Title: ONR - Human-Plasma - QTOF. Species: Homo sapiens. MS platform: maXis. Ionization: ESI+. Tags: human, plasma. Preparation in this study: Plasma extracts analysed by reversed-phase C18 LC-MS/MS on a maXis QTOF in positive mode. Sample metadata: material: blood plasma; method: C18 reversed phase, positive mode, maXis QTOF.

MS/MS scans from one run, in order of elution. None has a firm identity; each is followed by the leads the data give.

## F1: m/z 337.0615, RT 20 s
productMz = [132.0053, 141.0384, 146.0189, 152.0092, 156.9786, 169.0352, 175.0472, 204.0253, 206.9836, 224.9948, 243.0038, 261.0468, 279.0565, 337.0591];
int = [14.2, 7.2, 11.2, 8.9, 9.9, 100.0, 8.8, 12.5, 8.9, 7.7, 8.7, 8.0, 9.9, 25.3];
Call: The ion at 169.0352 would be the monomer if this is a proton-bound dimer.

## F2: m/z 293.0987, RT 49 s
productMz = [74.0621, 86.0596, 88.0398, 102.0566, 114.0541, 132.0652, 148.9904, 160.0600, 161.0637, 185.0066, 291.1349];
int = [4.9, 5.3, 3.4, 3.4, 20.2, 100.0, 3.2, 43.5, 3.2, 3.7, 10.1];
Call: [M+H]+ of C10H16N2O8, probably EDTA, O=C(O)CN(CCN(CC(=O)O)CC(=O)O)CC(=O)O. Likely class: Carboxylic acids and derivatives. A better scan would help confirm this. Confidence 0.88.
Possible structures for C10H16N2O8 [M+H]+ (probability): EDTA, O=C(O)CN(CCN(CC(=O)O)CC(=O)O)CC(=O)O 88% | not listed 12%
Assigned peaks: 86.0596 = C4H8NO+ | 132.0652 = C5H10NO3+ | 160.0600 = C6H10NO4+ (piece *CCN(CC(=O)O)CC(=O)O)

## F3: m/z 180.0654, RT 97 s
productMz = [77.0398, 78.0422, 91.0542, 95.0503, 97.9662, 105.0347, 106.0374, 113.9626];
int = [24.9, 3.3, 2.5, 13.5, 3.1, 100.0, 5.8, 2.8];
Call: Composition C9H10NO3+; not identified further. A better scan would help confirm this. Confidence 0.98.
Assigned peaks: 95.0503 = C6H7O+ | 105.0347 = C7H5O+

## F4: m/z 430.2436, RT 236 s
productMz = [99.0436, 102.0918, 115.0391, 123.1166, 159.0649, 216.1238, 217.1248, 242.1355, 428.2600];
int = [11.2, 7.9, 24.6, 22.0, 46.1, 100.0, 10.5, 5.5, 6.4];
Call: [M+H]+ of C21H35NO8, probably COC(=O)CCC(=O)OCCN1C(C)(C)CC(OC(=O)CCC(=O)OC)CC1(C)C. Likely class: Carboxylic acids and derivatives. Confidence 0.78.
Possible structures for C21H35NO8 [M+H]+ (probability): COC(=O)CCC(=O)OCCN1C(C)(C)CC(OC(=O)CCC(=O)OC)CC1(C)C 78% | not listed 22%
Assigned peaks: 99.0436 = C5H7O2+ | 102.0918 = C5H12NO+ | 115.0391 = C5H7O3+ (piece *C(=O)CCC(=O)OC) | 123.1166 = C9H15+ | 159.0649 = C7H11O4+ (piece *CCOC(=O)CCC(=O)OC) | 216.1238 = C10H18NO4+

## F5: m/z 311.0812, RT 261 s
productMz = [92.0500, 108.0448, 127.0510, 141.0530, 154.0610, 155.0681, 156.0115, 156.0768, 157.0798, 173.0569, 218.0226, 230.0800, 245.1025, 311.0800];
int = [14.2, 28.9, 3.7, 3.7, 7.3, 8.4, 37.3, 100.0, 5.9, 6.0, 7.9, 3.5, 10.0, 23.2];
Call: [M+H]+ of C12H14N4O4S, probably Sulfadimethoxine, COc1cc(NS(=O)(=O)c2ccc(N)cc2)nc(OC)n1. Confidence 0.79.
Possible structures for C12H14N4O4S [M+H]+ (probability): Sulfadimethoxine, COc1cc(NS(=O)(=O)c2ccc(N)cc2)nc(OC)n1 79% | sulphamoprine, COc1cc(OC)nc(NS(=O)(=O)c2ccc(N)cc2)n1 9% | Sulfadoxine, COc1ncnc(NS(=O)(=O)c2ccc(N)cc2)c1OC 5% | not listed 7%
Assigned peaks: 92.0500 = C6H6N+ (piece *c1ccc(N)cc1) | 108.0448 = C6H6NO+ | 154.0610 = C6H8N3O2+ (piece *Nc1cc(OC)nc(OC)n1) | 156.0115 = C6H6NO2S+ (piece *S(=O)(=O)c1ccc(N)cc1) | 156.0768 = C6H10N3O2+ (piece *Nc1cc(OC)nc(OC)n1) | 173.0569 = C6H9N2O4+ | 218.0226 = C6H8N3O4S+ (piece *S(=O)(=O)Nc1cc(OC)nc(OC)n1) | 311.0800 = C12H15N4O4S+ precursor

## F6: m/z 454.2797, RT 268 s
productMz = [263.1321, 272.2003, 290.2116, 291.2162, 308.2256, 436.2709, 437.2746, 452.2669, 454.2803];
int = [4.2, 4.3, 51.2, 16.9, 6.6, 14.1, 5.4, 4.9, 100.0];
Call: C24H40NO7+; most likely C24H39NO7 as [M+H]+. No structure assigned. Confidence 0.87.
Assigned peaks: 290.2116 = C18H28NO2+ | 436.2709 = C24H38NO6+ | 454.2803 = C24H40NO7+ precursor

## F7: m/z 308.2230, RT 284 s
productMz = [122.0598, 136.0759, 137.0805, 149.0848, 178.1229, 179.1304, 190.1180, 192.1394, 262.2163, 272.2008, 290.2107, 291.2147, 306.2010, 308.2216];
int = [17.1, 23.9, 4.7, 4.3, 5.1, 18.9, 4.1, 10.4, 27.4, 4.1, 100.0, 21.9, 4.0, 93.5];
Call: C18H30NO3+; most likely C18H29NO3 as [M+H]+. No structure assigned.

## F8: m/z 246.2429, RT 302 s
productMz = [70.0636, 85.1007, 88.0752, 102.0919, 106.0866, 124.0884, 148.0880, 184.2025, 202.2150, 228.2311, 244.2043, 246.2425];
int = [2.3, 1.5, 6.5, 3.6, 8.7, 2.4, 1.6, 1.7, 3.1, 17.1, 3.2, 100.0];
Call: Composition C14H32NO2+; not identified further. A better scan would help confirm this.

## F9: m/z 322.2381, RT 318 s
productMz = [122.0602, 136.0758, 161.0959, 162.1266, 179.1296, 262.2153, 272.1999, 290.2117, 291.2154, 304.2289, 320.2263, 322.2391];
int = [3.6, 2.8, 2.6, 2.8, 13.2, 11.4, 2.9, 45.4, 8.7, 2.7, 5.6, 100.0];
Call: C19H32NO3+; most likely C19H31NO3 as [M+H]+. No structure assigned. A better scan would help confirm this. Confidence 0.92.
Assigned peaks: 122.0602 = C7H8NO+ | 136.0758 = C8H10NO+ | 161.0959 = C11H13O+ | 290.2117 = C18H28NO2+ | 304.2289 = C19H30NO2+ | 322.2391 = C19H32NO3+ precursor

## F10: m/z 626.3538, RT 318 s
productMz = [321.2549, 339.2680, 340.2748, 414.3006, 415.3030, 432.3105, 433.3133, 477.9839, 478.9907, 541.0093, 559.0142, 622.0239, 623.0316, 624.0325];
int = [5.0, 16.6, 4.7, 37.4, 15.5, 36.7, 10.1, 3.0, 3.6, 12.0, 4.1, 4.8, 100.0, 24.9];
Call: C32H52NO11+; most likely C32H51NO11 as [M+H]+. No structure assigned. Some main peaks are unassigned, so the spectrum may be mixed.

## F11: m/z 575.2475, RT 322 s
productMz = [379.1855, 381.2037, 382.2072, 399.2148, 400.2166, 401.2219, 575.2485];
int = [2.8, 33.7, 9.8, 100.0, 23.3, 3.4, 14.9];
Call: C28H40NaO11+; most likely C28H40O11 as [M+Na]+. No structure assigned. Confidence 0.77.
Assigned peaks: 381.2037 = C22H30NaO4+ | 399.2148 = C22H32NaO5+ | 575.2485 = C28H40NaO11+ precursor

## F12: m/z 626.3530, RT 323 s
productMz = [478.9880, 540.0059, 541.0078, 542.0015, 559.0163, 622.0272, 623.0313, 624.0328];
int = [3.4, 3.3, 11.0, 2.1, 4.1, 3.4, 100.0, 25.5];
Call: Composition C32H52NO11+; not identified further. Some main peaks are unassigned, so the spectrum may be mixed.

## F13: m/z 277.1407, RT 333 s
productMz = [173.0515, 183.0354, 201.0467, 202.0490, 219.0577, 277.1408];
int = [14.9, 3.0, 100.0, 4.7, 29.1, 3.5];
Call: Composition C14H22NaO4+; not identified further. Another ion of the same compound would help confirm this. Some main peaks are unassigned, so the spectrum may be mixed.

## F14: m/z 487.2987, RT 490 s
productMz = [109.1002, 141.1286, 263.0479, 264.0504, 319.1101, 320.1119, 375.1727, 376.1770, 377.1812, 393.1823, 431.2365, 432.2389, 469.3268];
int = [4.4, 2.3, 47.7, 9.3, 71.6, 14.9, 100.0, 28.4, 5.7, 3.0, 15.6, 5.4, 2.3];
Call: Tentatively CC(C)(C)c1cc2c(c(C(C)(C)C)c1)OP(=O)(O)Oc1c(cc(C(C)(C)C)cc1C(C)(C)C)C2 (C29H43O4P, [M+H]+). Likely class: Organic phosphoric acids and derivatives. Confidence 0.52.
Possible structures for C29H43O4P [M+H]+ (probability): CC(C)(C)c1cc2c(c(C(C)(C)C)c1)OP(=O)(O)Oc1c(cc(C(C)(C)C)cc1C(C)(C)C)C2 52% | CC(C)(C)c1ccc2c(C(C)(C)C)c1Cc1c(C(C)(C)C)ccc(c1C(C)(C)C)OP(=O)(O)O2 4% | COP1(=O)Oc2c(cc(C(C)(C)C)cc2C(C)(C)C)-c2cc(C(C)(C)C)cc(C(C)(C)C)c2O1 4% | CC(C)(C)c1cc2c(c(C(C)(C)C)c1)Cc1c(cc(C(C)(C)C)cc1C(C)(C)C)OP(=O)(O)O2 4% | not listed 36%
Assigned peaks: 263.0479 = C13H12O4P+ | 319.1101 = C17H20O4P+ | 375.1727 = C21H28O4P+ | 431.2365 = C25H36O4P+

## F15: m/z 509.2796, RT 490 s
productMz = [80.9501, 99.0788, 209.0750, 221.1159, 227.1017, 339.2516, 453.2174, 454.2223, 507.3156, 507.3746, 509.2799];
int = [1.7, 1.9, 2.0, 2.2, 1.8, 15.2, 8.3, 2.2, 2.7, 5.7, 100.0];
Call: Composition C29H43NaO4P+; not identified further. Another ion of the same compound would help confirm this.

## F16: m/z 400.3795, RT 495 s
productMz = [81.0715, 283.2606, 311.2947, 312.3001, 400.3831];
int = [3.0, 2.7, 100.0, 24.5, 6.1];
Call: Best ion formula, uncertain: C24H50NO3+. Confidence 0.86.
Possible structures for C24H50NO3 [M]+ (probability): 2-hydroxyethyl-dimethyl-(2-octadecanoyloxyethyl)azanium, CCCCCCCCCCCCCCCCCC(=O)OCC[N+](C)(C)CCO 45% | not listed 55%
Assigned peaks: 311.2947 = C20H39O2+ | 400.3831 = C24H50NO3+ precursor

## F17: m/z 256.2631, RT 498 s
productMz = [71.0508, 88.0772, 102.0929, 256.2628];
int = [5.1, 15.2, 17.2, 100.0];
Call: Best ion formula, uncertain: C16H34NO+.

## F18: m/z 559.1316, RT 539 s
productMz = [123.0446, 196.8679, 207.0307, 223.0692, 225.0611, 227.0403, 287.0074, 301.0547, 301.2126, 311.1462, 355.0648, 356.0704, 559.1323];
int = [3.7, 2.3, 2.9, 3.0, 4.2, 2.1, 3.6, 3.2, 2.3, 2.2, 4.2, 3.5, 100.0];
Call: Likely siloxane background ion. A better scan would help confirm this. Confidence 0.93.

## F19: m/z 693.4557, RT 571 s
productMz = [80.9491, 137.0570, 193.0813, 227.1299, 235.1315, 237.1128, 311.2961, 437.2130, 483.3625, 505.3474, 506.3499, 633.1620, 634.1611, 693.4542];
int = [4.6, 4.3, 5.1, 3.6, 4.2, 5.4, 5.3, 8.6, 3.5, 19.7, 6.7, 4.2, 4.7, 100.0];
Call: Composition C37H66NaO10+; not identified further. A better scan would help confirm this.

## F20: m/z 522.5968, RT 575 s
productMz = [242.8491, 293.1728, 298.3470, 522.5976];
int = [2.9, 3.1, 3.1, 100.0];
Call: Composition C36H76N+; not identified further.

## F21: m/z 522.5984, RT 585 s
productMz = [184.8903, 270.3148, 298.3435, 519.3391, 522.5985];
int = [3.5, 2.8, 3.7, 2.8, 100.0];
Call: Best ion formula, uncertain: C36H76N+.

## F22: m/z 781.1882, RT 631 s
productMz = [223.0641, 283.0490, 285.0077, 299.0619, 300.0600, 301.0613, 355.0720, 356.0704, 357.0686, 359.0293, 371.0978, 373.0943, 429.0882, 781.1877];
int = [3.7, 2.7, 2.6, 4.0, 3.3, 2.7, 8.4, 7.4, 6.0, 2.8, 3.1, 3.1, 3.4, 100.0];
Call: Unassigned.

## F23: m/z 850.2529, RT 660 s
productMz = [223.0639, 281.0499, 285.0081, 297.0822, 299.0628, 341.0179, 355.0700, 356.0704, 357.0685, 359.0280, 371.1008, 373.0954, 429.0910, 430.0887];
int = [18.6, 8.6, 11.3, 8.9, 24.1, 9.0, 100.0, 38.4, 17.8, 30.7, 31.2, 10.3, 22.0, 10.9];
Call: Likely siloxane background ion. Confidence 0.95.

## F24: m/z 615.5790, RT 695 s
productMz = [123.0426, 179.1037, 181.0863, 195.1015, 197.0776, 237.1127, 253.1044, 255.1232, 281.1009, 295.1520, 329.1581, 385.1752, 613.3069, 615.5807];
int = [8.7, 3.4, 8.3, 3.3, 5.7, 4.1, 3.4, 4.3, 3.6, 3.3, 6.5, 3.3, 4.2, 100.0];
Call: Best ion formula, uncertain: C38H76N2NaO2+. Another ion of the same compound would help confirm this.

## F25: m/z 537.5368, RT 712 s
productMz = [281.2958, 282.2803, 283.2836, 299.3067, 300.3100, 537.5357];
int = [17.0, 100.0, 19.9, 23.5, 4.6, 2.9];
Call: [M+H]+ of C34H68N2O2; a weak lead is N-[2-(hexadecanoylamino)ethyl]hexadecanamide, CCCCCCCCCCCCCCCC(=O)NCCNC(=O)CCCCCCCCCCCCCCC or something close to it. Likely class: Fatty Acyls. Confidence 0.68.
Possible structures for C34H68N2O2 [M+H]+ (probability): N-[2-(hexadecanoylamino)ethyl]hexadecanamide, CCCCCCCCCCCCCCCC(=O)NCCNC(=O)CCCCCCCCCCCCCCC 68% | not listed 32%
Assigned peaks: 281.2958 = C18H37N2+ | 282.2803 = C18H36NO+ | 299.3067 = C18H39N2O+ | 537.5357 = C34H69N2O2+ precursor

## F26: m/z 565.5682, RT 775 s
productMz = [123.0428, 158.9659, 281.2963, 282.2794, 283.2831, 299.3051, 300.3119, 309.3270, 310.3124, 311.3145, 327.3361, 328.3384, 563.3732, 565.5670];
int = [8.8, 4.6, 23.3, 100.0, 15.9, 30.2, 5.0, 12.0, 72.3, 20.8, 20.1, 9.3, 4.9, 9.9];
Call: Best ion formula, uncertain: C36H73N2O2+. The call may need more than this one scan. Confidence 0.75.
Possible structures for C36H72N2O2 [M+H]+ (probability): N-[2-(hexadecanoylamino)ethyl]octadecanamide, CCCCCCCCCCCCCCCCCC(=O)NCCNC(=O)CCCCCCCCCCCCCCC 10% | CCCCCCCCCCCCCCCC(=O)NCCN(CC)C(=O)CCCCCCCCCCCCCCC (in silico) 4% | not listed 86%
Assigned peaks: 281.2963 = C18H37N2+ | 282.2794 = C18H36NO+ | 309.3270 = C20H41N2+ | 310.3124 = C20H40NO+ | 565.5670 = C36H73N2O2+ precursor

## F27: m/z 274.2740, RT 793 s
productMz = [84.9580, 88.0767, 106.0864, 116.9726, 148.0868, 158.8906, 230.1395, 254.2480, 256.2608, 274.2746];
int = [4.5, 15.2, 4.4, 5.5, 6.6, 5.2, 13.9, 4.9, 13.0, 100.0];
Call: Composition C16H36NO2+; not identified further. A better scan would help confirm this.

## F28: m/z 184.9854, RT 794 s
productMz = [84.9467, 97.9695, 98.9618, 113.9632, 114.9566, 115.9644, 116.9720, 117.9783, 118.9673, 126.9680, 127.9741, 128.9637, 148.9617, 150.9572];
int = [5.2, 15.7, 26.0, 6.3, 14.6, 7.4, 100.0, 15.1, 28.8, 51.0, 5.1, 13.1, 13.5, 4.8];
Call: Likely inorganic or metal-containing ion. Confidence 0.80.

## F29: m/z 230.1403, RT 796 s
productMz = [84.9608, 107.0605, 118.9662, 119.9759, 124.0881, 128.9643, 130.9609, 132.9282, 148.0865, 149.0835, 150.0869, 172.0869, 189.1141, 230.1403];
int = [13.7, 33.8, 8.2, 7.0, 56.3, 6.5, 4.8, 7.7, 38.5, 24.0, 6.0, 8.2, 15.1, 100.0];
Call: Best ion formula, uncertain: C12H16N5+. A better scan would help confirm this. Confidence 0.88.
Assigned peaks: 107.0605 = C6H7N2+ | 124.0881 = C6H10N3+ | 148.0865 = C8H10N3+ | 149.0835 = C7H9N4+ | 172.0869 = C10H10N3+ | 189.1141 = C10H13N4+ | 230.1403 = C12H16N5+ precursor

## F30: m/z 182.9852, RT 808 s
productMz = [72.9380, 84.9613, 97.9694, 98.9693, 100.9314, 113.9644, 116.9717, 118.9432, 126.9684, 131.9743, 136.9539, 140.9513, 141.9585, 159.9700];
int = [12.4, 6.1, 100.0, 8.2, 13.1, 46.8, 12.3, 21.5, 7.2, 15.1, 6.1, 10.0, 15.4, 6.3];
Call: Likely inorganic or metal-containing ion. Confidence 0.80.
